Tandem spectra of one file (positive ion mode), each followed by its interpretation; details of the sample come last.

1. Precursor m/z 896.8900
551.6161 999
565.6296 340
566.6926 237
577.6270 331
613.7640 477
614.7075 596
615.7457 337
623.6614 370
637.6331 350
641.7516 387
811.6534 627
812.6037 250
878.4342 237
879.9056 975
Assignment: Best ion formula, uncertain: C57H116NO5+. The selected precursor is its M+2 isotope peak. RT = 76.1 min

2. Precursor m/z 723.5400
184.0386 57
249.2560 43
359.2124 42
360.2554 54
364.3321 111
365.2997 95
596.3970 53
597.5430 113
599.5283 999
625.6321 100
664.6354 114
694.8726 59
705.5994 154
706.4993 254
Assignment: Formula candidates: C41H76N2O6P+ (score 0.12, explains 60%). RT = 80.9 min

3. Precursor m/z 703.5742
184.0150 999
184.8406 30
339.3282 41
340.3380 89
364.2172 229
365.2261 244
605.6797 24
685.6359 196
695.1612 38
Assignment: Formula candidates: C46H75N2O3+ (score 0.09, explains 49%). RT = 81.9 min

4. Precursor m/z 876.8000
575.6085 53 C40H79O+
577.5538 999 C38H73O3+
579.6409 22
603.5901 457
605.6417 52
859.8033 143
Assignment: Best ion formula, uncertain: C55H106NO6+. A better scan would help confirm this. RT = 85.9 min

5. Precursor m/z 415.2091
117.0687 22
119.0478 999 C8H7O+
127.0212 56
133.0673 86
151.0525 20
247.0932 24
277.1225 67
279.1526 33
295.1016 255
387.4210 22
397.3470 102
Assignment: Best ion formula, uncertain: C24H31O6+. RT = 87.4 min.
Possible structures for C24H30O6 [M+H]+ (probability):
Cc1cccc(C(=O)OOC(C)(C)CCC(C)(C)OOC(=O)c2cccc(C)c2)c1 0.13
something else 0.87

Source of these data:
Organism: Homo sapiens
Acquired on: LTQ Orbitrap Velos
Study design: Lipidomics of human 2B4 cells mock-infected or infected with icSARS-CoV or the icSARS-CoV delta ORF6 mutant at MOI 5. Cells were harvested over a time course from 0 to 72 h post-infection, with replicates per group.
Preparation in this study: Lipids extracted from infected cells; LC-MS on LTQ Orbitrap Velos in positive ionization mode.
Sample metadata: strain: 2B4; time: 48 h post-infection; method: lipidomics, positive ionization, LTQ Orbitrap Velos; treatment: icSARS-CoV infection; dose: MOI 5; material: cells
Study: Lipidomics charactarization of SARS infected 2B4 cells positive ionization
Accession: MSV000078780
